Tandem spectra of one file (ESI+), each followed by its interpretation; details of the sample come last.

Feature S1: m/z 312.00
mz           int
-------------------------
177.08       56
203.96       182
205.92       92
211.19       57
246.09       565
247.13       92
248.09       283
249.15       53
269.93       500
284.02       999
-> Reads as inorganic or metal-containing ion. This scan alone may not settle the call. Confidence 0.78. RT = 0.1 min CE 35.

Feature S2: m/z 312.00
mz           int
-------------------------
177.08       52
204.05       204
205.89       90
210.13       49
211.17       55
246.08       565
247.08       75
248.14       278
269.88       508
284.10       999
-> Reads as inorganic or metal-containing ion. This scan alone may not settle the call. Confidence 0.78. RT = 0.1 min CE 35.

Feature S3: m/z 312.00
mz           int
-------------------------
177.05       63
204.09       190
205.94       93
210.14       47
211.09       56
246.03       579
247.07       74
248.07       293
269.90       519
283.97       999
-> Reads as inorganic or metal-containing ion. This scan alone may not settle the call. Confidence 0.78. RT = 0.1 min CE 35.

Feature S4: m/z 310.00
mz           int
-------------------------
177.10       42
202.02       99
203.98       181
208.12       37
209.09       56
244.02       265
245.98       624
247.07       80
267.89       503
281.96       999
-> Reads as inorganic or metal-containing ion. This scan alone may not settle the call. Confidence 0.78. RT = 0.1 min CE 35.

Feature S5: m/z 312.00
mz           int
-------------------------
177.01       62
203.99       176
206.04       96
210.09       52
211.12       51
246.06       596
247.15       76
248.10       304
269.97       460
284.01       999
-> Reads as inorganic or metal-containing ion. This scan alone may not settle the call. Confidence 0.78. RT = 0.2 min CE 35.

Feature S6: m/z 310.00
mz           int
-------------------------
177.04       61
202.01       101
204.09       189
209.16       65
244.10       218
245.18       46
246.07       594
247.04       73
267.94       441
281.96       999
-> Reads as inorganic or metal-containing ion. This scan alone may not settle the call. Confidence 0.78. RT = 0.2 min CE 35.

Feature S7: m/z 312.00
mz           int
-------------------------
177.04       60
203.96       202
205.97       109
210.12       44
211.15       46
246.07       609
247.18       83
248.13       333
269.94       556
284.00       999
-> Reads as inorganic or metal-containing ion. This scan alone may not settle the call. Confidence 0.78. RT = 0.2 min CE 35.

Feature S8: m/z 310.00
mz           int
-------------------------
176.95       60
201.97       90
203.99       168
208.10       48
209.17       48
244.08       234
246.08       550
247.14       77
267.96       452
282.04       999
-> Reads as inorganic or metal-containing ion. This scan alone may not settle the call. Confidence 0.78. RT = 0.2 min CE 35.

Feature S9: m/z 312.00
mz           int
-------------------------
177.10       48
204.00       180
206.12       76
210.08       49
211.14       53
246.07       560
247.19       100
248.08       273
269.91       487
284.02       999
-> Reads as inorganic or metal-containing ion. This scan alone may not settle the call. Confidence 0.78. RT = 0.2 min CE 35.

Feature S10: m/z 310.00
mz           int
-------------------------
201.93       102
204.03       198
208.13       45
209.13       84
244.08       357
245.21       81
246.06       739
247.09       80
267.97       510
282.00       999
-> Reads as inorganic or metal-containing ion. This scan alone may not settle the call. Confidence 0.78. RT = 0.2 min CE 35.

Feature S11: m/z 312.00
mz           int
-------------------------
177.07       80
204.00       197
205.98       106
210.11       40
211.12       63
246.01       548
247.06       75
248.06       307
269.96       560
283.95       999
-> Reads as inorganic or metal-containing ion. This scan alone may not settle the call. Confidence 0.78. RT = 0.3 min CE 35.

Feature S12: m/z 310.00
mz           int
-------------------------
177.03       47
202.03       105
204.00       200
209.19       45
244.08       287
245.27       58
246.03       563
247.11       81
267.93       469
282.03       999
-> Reads as inorganic or metal-containing ion. This scan alone may not settle the call. Confidence 0.78. RT = 0.3 min CE 35.

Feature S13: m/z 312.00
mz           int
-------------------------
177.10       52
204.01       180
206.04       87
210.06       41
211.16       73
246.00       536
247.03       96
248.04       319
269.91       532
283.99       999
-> Reads as inorganic or metal-containing ion. This scan alone may not settle the call. Confidence 0.78. RT = 0.3 min CE 35.

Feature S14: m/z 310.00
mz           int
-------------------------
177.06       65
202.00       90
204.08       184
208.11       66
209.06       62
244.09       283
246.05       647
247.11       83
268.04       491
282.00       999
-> Reads as inorganic or metal-containing ion. This scan alone may not settle the call. Confidence 0.78. RT = 0.3 min CE 35.

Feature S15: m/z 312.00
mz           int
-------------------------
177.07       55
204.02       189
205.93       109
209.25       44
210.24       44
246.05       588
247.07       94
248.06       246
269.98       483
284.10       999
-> Reads as inorganic or metal-containing ion. This scan alone may not settle the call. Confidence 0.78. RT = 0.3 min CE 35.

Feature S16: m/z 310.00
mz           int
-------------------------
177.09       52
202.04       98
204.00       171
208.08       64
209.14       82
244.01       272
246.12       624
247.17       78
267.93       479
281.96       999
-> Reads as inorganic or metal-containing ion. This scan alone may not settle the call. Confidence 0.78. RT = 0.3 min CE 35.

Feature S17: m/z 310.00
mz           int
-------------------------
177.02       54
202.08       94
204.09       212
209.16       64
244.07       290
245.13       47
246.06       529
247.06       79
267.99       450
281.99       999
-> Reads as inorganic or metal-containing ion. This scan alone may not settle the call. Confidence 0.78. RT = 0.3 min CE 35.

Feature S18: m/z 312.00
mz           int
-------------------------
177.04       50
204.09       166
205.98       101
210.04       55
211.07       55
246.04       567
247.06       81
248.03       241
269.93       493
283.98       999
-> Reads as inorganic or metal-containing ion. This scan alone may not settle the call. Confidence 0.78. RT = 0.4 min CE 35.

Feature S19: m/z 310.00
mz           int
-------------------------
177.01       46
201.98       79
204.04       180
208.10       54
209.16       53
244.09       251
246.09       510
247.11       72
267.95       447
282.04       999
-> Reads as inorganic or metal-containing ion. This scan alone may not settle the call. Confidence 0.78. RT = 0.4 min CE 35.

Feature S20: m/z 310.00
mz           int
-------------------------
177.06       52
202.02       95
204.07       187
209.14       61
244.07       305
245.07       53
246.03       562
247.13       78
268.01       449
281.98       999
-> Reads as inorganic or metal-containing ion. This scan alone may not settle the call. Confidence 0.78. RT = 0.4 min CE 35.

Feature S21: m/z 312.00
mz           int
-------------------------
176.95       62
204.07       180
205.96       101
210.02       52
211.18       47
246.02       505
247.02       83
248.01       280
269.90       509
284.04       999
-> Reads as inorganic or metal-containing ion. This scan alone may not settle the call. Confidence 0.78. RT = 0.4 min CE 35.

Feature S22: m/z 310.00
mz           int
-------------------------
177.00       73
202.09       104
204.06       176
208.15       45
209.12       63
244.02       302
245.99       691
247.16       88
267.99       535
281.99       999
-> Reads as inorganic or metal-containing ion. This scan alone may not settle the call. Confidence 0.78. RT = 0.4 min CE 35.

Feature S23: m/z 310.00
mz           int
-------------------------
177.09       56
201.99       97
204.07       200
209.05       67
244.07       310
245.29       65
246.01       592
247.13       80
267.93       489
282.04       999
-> Reads as inorganic or metal-containing ion. This scan alone may not settle the call. Confidence 0.78. RT = 0.5 min CE 35.

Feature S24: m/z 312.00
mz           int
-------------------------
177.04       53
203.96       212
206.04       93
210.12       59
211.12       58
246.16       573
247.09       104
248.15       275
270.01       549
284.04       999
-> Reads as inorganic or metal-containing ion. This scan alone may not settle the call. Confidence 0.78. RT = 0.5 min CE 35.

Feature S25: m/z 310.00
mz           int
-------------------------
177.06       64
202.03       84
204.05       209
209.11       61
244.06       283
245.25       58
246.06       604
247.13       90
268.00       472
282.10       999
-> Reads as inorganic or metal-containing ion. This scan alone may not settle the call. Confidence 0.78. RT = 0.5 min CE 35.

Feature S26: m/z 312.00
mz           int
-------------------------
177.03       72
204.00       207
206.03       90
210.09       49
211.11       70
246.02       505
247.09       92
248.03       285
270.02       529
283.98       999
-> Reads as inorganic or metal-containing ion. This scan alone may not settle the call. Confidence 0.78. RT = 0.5 min CE 35.

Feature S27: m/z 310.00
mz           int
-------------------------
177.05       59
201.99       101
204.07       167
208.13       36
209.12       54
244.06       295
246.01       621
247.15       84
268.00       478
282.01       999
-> Reads as inorganic or metal-containing ion. This scan alone may not settle the call. Confidence 0.78. RT = 0.5 min CE 35.

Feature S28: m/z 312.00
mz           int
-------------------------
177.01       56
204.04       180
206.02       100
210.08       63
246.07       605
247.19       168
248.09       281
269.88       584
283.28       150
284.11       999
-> Reads as inorganic or metal-containing ion. This scan alone may not settle the call. Confidence 0.78. RT = 0.5 min CE 35.

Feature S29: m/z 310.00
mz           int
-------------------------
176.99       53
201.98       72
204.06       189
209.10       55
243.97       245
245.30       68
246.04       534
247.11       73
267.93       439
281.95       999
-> Reads as inorganic or metal-containing ion. This scan alone may not settle the call. Confidence 0.78. RT = 0.5 min CE 35.

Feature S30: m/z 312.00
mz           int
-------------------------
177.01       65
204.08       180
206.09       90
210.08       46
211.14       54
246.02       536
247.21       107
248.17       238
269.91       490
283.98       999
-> Reads as inorganic or metal-containing ion. This scan alone may not settle the call. Confidence 0.78. RT = 0.5 min CE 35.

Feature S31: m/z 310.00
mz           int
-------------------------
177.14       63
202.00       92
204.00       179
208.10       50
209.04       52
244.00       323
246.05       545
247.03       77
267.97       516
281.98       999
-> Reads as inorganic or metal-containing ion. This scan alone may not settle the call. Confidence 0.78. RT = 0.6 min CE 35.

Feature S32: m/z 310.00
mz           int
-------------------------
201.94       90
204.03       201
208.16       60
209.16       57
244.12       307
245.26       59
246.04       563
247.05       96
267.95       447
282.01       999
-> Reads as inorganic or metal-containing ion. This scan alone may not settle the call. Confidence 0.78. RT = 0.6 min CE 35.

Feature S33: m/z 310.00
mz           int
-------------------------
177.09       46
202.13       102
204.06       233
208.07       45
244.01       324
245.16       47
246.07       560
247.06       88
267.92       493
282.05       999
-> Reads as inorganic or metal-containing ion. This scan alone may not settle the call. Confidence 0.78. RT = 0.6 min CE 35.

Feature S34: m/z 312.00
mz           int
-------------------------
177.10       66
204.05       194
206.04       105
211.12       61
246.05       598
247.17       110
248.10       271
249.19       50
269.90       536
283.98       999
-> Reads as inorganic or metal-containing ion. This scan alone may not settle the call. Confidence 0.78. RT = 0.6 min CE 35.

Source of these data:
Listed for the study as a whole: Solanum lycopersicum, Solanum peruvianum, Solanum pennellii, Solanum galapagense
Mass spectrometer: LTQ-FT (Thermo Fisher Scientific)
Sample metadata: organism: Solanum habrochaites; tissue: fruit; cultivar: LA1777
Title: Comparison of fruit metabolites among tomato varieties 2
